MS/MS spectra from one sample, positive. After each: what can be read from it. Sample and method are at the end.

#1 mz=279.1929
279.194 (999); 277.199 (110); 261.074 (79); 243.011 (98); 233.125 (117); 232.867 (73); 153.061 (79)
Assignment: Best ion formula, uncertain: C15H28NaO3+. This ion alone may not settle the call. Elutes at 331 s.

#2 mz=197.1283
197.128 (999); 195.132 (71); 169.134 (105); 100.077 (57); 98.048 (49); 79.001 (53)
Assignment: Best ion formula, uncertain: C10H17N2O2+. (p = 0.58). Elutes at 347 s.
Peaks:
  197.128: C10H17N2O2+ precursor
  169.134: C9H17N2O+ (loss of CO)
  100.077: C5H10NO+ (loss of C5H7NO)
Candidates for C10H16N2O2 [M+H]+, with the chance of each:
  2-(4-cyclopropyl-3-methyl-5-oxopiperazin-1-yl)acetaldehyde, CC1CN(CC=O)CC(=O)N1C1CC1, p=10%
  other, p=90%

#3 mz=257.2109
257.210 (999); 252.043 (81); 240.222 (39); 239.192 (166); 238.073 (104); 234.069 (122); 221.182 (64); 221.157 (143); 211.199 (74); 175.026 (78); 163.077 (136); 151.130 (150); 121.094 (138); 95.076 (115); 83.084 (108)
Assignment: Best ion formula, uncertain: C15H29O3+. A better scan would help confirm this. Elutes at 331 s.

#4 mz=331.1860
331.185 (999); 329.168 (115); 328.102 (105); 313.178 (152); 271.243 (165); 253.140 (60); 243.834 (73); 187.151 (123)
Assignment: Best ion formula, uncertain: C18H28NaO4+. This ion alone may not settle the call. Elutes at 355 s.

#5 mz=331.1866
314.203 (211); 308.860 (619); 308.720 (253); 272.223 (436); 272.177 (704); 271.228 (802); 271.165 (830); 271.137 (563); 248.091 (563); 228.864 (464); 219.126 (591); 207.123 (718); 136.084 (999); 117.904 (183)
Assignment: Best ion formula, uncertain: C18H28NaO4+. This ion alone may not settle the call. Elutes at 356 s.

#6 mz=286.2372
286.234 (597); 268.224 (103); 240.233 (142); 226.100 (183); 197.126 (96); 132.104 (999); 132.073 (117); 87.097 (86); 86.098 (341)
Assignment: Ion formula C16H32NO3+; adduct and structure open. A better scan would help confirm this. Elutes at 341 s.

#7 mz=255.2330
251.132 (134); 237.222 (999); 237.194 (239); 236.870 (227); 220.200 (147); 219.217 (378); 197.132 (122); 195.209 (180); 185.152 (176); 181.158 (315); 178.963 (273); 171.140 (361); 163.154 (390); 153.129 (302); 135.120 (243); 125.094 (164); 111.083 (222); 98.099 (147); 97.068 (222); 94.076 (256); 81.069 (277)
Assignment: A weak lead: FA 16:1, C16H30O2, [M+H]+. Elutes at 348 s.

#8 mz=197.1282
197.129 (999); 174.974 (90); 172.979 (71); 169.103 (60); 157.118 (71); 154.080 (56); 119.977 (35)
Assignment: Best ion formula, uncertain: C10H17N2O2+. A better scan would help confirm this. Elutes at 356 s.

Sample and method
Source: Staphylococcus hominis
Mass spectrometer: maXis
Sample: extract: methanol; setting: healthy human skin isolate; medium: Tryptic Soy Broth; material: bacterial culture supernatant extract
Dataset: Staphylococcus healthy skin isolates
Accession: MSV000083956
